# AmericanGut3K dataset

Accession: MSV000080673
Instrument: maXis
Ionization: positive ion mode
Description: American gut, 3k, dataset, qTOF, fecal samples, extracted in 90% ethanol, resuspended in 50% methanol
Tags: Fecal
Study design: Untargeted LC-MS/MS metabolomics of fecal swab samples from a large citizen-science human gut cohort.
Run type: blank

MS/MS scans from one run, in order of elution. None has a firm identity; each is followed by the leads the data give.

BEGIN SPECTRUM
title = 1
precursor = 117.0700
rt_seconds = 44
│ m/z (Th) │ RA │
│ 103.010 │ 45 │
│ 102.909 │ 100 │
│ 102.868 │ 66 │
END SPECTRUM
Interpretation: Best ion formula, uncertain: C9H9+.

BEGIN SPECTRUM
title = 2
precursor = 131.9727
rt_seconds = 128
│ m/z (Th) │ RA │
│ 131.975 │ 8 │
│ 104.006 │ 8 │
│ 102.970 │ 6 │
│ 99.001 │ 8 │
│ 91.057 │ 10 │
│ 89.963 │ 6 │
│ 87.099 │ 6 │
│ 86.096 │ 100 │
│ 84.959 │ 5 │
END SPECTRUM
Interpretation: Probably not a sample metabolite as such: iron adduct ion, FeC2H6NO2+. A better scan would help confirm this. Estimated probability 0.73.

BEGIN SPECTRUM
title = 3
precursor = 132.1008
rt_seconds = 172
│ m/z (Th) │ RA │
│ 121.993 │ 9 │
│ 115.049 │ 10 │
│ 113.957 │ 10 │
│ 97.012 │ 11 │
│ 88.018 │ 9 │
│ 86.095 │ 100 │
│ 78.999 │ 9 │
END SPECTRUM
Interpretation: Neutral losses: CH2O2 to 86.095. Formula: undetermined. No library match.

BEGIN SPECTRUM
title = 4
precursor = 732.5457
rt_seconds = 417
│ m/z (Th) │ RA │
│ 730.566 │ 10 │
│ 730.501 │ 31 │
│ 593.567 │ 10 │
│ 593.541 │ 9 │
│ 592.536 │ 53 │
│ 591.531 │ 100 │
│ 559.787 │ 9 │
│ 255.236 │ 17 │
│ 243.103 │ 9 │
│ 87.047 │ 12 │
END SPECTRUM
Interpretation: Formula: undetermined. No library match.

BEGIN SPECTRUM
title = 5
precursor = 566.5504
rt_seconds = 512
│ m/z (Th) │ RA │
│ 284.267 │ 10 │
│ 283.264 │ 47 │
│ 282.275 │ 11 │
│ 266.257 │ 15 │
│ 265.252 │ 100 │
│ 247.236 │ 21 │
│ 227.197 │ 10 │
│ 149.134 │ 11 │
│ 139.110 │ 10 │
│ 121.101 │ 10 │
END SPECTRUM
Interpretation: C36H72NO3+; most likely C36H68O3 as [M+NH4]+. No structure assigned. Class: Fatty Acyls. Estimated probability 0.77.
Peak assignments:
- 283.264: C18H35O2+
- 265.252: C18H33O+
- 121.101: C9H13+

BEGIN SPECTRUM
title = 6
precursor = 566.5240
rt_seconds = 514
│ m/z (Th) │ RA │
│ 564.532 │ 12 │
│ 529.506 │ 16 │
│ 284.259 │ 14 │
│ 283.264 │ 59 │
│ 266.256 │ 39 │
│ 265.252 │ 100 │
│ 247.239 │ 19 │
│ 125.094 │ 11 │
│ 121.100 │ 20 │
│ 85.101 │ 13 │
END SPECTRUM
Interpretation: Best ion formula, uncertain: C36H69O4+. The selected precursor is its M+1 isotope peak. Estimated probability 0.65.

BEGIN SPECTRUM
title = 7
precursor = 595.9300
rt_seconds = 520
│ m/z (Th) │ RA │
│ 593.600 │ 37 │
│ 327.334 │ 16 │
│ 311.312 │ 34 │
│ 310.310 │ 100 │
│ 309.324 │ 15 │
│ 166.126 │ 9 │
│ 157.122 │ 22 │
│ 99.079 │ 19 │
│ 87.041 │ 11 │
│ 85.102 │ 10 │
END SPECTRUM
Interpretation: By mass alone: 85.102 C6H13+. Formula: undetermined. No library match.
